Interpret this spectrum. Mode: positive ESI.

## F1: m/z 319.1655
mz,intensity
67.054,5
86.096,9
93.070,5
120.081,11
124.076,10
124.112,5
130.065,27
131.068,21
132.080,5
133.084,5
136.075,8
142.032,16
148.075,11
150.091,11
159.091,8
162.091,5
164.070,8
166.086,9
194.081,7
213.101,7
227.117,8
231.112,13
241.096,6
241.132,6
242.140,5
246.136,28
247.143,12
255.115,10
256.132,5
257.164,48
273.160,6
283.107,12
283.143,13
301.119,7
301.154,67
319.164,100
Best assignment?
Ion C17H23N2O4+, likely [M+H]+ of C17H22N2O4; structure open. Estimated probability 0.76. RT 4.4 min.
Peaks: 67.054 C5H7+ | 86.096 C5H12N+ | 93.070 C7H9+ | 120.081 C8H10N+ loss of C9H13NO4 | 124.076 C7H10NO+ loss of C10H13NO3 | 124.112 C8H14N+ loss of C9H9NO4 | 130.065 C9H8N+ loss of C8H15NO4 | 132.080 C9H10N+ loss of C8H13NO4 | 136.075 C8H10NO+ loss of C9H13NO3 | 148.075 C9H10NO+ loss of C8H13NO3 | 150.091 C9H12NO+ loss of C8H11NO3 | 159.091 C10H11N2+ loss of C7H12O4 | 162.091 C10H12NO+ loss of C7H11NO3 | 164.070 C9H10NO2+ loss of C8H13NO2 | 166.086 C9H12NO2+ loss of C8H11NO2 | 194.081 C10H12NO3+ loss of C7H11NO | 213.101 C13H13N2O+ loss of C4H10O3 | 227.117 C14H15N2O+ loss of C3H8O3 | 231.112 C13H15N2O2+ loss of C4H8O2 | 241.132 C15H17N2O+ loss of C2H6O3 | 246.136 C14H18N2O2+• | 256.132 C16H18NO2+ loss of CH5NO2 | 257.164 C16H21N2O+ loss of CH2O3 | 273.160 C16H21N2O2+ loss of CH2O2 | 283.143 C17H19N2O2+ loss of 2 H2O | 301.154 C17H21N2O3+ loss of H2O | 319.164 precursor
Possible structures for C17H22N2O4 [M+H]+ (probability): CCc1c(Cc2[nH]c(C(=O)O)c(C)c2CC)[nH]c(C(=O)O)c1C 16% | CN1C(=O)COCC1C(O)c1ccc(NC(=O)C2CCC2)cc1 9% | CC(=O)Nc1ccc(C(O)C2COCC(=O)N2CC2CC2)cc1 5% | CCN1C(=O)COCC1C(O)c1ccc(NC(=O)C2CC2)cc1 5% | something else 65%

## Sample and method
Organism: Mus musculus
Mass spectrometer: Q Exactive
Study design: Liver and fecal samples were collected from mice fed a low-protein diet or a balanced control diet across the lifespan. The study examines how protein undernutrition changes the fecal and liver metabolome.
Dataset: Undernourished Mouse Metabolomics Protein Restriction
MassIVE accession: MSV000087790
